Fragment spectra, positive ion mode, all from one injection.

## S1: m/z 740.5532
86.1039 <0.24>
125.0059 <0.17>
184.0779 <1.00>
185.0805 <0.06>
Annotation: Best ion formula, uncertain: C42H79NO7P+. Another ion of the same compound would help confirm this. Observed at 6.0 min.
Peak formulas, by exact mass: 184.0779 C12H10NO+

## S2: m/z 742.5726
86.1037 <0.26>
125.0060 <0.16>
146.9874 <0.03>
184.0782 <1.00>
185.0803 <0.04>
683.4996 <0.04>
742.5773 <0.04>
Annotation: C42H81NO7P+; most likely C42H80NO7P as [M+H]+. No structure assigned. Likely class: Glycerophospholipids. Observed at 6.4 min.
Peak formulas, by exact mass: 184.0782 C12H10NO+ | 683.4996 C39H72O7P+ | 742.5773 C42H81NO7P+ precursor

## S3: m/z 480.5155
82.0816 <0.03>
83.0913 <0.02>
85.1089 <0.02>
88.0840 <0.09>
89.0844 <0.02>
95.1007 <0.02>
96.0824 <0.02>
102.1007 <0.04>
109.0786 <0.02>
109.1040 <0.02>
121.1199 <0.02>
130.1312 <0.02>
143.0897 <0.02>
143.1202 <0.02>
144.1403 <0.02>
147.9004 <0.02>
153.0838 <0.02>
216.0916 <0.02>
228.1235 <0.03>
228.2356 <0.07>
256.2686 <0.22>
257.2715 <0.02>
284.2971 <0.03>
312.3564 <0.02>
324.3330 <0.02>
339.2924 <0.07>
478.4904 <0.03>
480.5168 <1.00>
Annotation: Not annotated. Observed at 6.6 min.

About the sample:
Source: Mus musculus
Mass spectrometer: impact
Preparation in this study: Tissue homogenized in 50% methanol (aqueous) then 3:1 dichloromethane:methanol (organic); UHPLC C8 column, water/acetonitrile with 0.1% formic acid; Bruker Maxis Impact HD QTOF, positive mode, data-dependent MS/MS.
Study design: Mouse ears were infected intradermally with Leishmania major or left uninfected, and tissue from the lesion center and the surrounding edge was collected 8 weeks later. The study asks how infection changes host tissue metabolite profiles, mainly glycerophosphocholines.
Treatment: Leishmania major infection
Time: 8 weeks post-infection
Material: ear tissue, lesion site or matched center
Extract: organic (dichloromethane:methanol 3:1)
Data set: Leishmania major ear infection Apr 2017
Accession: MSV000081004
